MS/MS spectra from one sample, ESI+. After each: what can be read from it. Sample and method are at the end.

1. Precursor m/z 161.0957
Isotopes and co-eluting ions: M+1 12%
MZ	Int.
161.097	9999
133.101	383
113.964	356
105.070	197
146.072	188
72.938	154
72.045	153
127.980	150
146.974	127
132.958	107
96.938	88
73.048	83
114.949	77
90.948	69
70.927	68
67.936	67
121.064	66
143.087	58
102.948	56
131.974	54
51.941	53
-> Ion formula C11H13O+; adduct and structure open. Retention time: 899 s. Collision energy 30.

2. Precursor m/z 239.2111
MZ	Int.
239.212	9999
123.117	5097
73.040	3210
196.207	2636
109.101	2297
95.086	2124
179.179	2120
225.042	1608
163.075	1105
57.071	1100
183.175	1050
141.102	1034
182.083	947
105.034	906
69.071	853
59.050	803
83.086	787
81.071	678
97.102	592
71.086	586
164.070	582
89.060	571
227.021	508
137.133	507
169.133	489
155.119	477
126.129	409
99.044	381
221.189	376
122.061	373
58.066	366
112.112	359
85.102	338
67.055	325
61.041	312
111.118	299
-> Neutral losses: HNCO to 196.207. Small ions: 155.119 C8H15N2O+, 141.102 C7H13N2O+, 137.133 C10H17+, 126.129 C8H16N+, 123.117 C9H15+, 112.112 C7H14N+, 111.118 C8H15+, 109.101 C8H13+, 97.102 C7H13+, 95.086 C7H11+, 85.102 C6H13+, 83.086 C6H11+, 73.040 C2H5N2O+, 71.086 C5H11+, 59.050 C3H7O+, 58.066 C3H8N+. No formula scored well. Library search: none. Retention time: 899 s. Collision energy 30.

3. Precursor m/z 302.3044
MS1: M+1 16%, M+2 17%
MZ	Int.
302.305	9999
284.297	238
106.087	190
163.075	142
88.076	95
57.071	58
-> Small ions: 106.087 C4H12NO2+, 88.076 C4H10NO+. No formula scored well. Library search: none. Retention time: 900 s. Collision energy 30.

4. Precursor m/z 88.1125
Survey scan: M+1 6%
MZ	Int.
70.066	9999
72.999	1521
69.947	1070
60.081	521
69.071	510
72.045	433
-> Small ions: 60.081 C3H10N+. No formula scored well. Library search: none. Retention time: 900 s. Collision energy 30.

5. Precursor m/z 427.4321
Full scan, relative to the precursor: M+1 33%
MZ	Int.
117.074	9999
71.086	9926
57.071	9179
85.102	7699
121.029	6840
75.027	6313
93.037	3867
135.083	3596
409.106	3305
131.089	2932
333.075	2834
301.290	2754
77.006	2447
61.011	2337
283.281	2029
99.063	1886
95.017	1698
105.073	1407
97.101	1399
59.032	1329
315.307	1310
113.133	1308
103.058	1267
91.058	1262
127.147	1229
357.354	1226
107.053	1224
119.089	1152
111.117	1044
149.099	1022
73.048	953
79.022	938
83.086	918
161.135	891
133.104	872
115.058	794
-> Small ions: 113.133 C8H17+, 111.117 C8H15+, 97.101 C7H13+, 85.102 C6H13+, 83.086 C6H11+, 71.086 C5H11+. No formula scored well. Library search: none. Retention time: 900 s. Collision energy 30.

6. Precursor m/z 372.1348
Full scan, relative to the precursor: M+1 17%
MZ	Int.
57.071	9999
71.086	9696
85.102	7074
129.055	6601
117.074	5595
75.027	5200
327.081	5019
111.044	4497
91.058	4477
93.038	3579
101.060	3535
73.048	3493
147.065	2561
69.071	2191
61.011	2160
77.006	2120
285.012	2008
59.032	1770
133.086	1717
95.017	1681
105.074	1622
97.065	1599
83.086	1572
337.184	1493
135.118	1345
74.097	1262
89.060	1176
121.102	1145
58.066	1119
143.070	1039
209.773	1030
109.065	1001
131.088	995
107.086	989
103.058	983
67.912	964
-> Small ions: 135.118 C10H15+, 133.086 C6H13O3+, 129.055 C6H9O3+, 111.044 C6H7O2+, 107.086 C8H11+, 101.060 C5H9O2+, 97.065 C6H9O+, 89.060 C4H9O2+, 85.102 C6H13+, 83.086 C6H11+, 74.097 C4H12N+, 71.086 C5H11+, 69.071 C5H9+, 58.066 C3H8N+. Possible markers: 133.086 (polyethylene glycol unit). No formula scored well. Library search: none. Retention time: 900 s. Collision energy 30.

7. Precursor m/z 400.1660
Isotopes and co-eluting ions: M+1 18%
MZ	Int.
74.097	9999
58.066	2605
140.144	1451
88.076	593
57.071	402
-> Formula candidates: C22H27NO4P+, score 0.59. If right, neutral C22H26NO4P, [M+H]+. Assuming C22H27NO4P+: main product ions: 140.144 C9H18N+, 88.076 C4H10NO+, 74.097 C4H12N+, 58.066 C3H8N+, 57.071 C4H9+. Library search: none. Retention time: 902 s. Collision energy 30.

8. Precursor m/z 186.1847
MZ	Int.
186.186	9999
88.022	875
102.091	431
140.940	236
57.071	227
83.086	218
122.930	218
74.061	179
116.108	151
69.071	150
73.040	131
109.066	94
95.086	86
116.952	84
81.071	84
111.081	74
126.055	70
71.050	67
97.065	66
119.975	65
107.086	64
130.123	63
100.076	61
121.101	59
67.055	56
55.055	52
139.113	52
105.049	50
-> Ion C11H24NO+, likely [M+H]+ of C11H23NO; structure open. Retention time: 902 s. Collision energy 30.

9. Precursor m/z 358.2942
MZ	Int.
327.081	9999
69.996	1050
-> Ion C20H40NO4+, likely [M+NH4]+ of C20H36O4; structure open. Much of the strong signal is not assigned to this ion. Retention time: 902 s. Collision energy 30.

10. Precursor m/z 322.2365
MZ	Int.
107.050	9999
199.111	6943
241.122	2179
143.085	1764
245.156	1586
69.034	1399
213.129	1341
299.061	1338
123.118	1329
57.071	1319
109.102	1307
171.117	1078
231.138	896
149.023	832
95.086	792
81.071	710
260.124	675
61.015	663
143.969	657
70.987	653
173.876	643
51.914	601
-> Best ion formula, uncertain: C19H32NO3+. This scan alone may not settle the call. (p = 0.77). Retention time: 903 s. Collision energy 30.
Peak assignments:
- 57.071 C4H9+
- 69.034 C4H5O+
- 81.071 C6H9+
- 95.086 C7H11+
- 107.050 C7H7O+
- 109.102 C8H13+
- 123.118 C9H15+
- 149.023 C8H5O3+
- 171.117 C13H15+

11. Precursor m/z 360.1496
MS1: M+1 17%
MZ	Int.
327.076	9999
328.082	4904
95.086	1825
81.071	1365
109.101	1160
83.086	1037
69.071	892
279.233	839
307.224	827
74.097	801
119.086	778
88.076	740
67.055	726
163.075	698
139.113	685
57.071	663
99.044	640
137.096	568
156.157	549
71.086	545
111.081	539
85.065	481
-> Small ions: 139.113 C9H15O+, 137.096 C9H13O+, 119.086 C9H11+, 111.081 C7H11O+, 109.101 C8H13+, 99.044 C5H7O2+, 95.086 C7H11+, 88.076 C4H10NO+, 83.086 C6H11+, 81.071 C6H9+, 74.097 C4H12N+, 71.086 C5H11+, 69.071 C5H9+. No formula scored well. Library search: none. Retention time: 903 s. Collision energy 30.

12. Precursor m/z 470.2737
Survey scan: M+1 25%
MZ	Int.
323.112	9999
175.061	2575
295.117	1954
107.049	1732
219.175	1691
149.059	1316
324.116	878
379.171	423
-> Best ion formula, uncertain: C24H40NO8+. Much of the strong signal is not assigned to this ion. Retention time: 903 s. Collision energy 30.

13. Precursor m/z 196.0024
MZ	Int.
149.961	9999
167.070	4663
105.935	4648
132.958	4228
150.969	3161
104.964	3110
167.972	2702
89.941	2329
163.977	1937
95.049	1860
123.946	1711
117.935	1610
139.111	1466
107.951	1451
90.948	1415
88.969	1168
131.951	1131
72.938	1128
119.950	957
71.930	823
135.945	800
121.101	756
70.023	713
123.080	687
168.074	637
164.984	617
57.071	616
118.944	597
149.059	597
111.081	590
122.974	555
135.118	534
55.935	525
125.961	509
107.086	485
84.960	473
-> Likely inorganic or metal-containing ion. (p = 0.80). Retention time: 904 s. Collision energy 30.

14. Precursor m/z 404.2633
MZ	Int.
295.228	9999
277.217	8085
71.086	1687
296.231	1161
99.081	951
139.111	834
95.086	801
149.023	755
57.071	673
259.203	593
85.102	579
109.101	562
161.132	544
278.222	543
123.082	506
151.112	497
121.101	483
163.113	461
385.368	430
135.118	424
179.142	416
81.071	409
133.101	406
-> Best ion formula, uncertain: C20H38NO7+. This spectrum alone may not be enough to confirm it. (p = 0.55). Retention time: 904 s. Collision energy 30.
Peak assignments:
- 57.071 C4H9+
- 71.086 C5H11+
- 81.071 C6H9+
- 85.102 C6H13+
- 95.086 C7H11+
- 99.081 C6H11O+
- 109.101 C8H13+
- 121.101 C9H13+
- 123.082 C8H11O+
- 133.101 C10H13+
- 135.118 C10H15+
- 139.111 C9H15O+
- 149.023 C8H5O3+
- 151.112 C10H15O+
- 163.113 C11H15O+
- 277.217 C18H29O2+
- 295.228 C18H31O3+

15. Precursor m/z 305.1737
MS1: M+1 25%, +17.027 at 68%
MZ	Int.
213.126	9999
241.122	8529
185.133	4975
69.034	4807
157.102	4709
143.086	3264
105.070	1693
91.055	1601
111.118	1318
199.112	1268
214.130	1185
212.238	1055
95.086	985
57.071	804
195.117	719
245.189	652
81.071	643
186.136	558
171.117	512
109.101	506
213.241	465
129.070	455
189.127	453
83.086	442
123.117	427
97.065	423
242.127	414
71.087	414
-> Ion formula C18H25O4+; adduct and structure open. (p = 0.99). Retention time: 904 s. Collision energy 30.
Peak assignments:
- 57.071 C4H9+
- 69.034 C4H5O+
- 81.071 C6H9+
- 83.086 C6H11+
- 91.055 C7H7+
- 95.086 C7H11+
- 97.065 C6H9O+
- 105.070 C8H9+
- 109.101 C8H13+
- 111.118 C8H15+
- 123.117 C9H15+
- 129.070 C10H9+
- 143.086 C11H11+
- 157.102 C12H13+
- 171.117 C13H15+
- 185.133 C14H17+
- 195.117 C15H15+
- 199.112 C14H15O+

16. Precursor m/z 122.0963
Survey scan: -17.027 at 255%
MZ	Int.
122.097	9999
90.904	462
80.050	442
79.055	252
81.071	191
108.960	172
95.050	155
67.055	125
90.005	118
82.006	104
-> Ion formula C8H12N+; adduct and structure open. Retention time: 904 s. Collision energy 30.

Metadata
Organism: Homo sapiens
Acquired on: Agilent 6545 QTOF
Preparation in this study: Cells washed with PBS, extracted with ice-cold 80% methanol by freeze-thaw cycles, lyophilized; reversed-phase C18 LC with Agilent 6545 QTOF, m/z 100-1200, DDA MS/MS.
Run details: genotype: control (empty vector); strain: MDA-MB-231; material: breast cancer cells; extract: 80% methanol; chromatography: Reversed phase; Agilent InfityLab Poroshell 120 SB-C18 (100 x 2.1mm, 2.7um)
Data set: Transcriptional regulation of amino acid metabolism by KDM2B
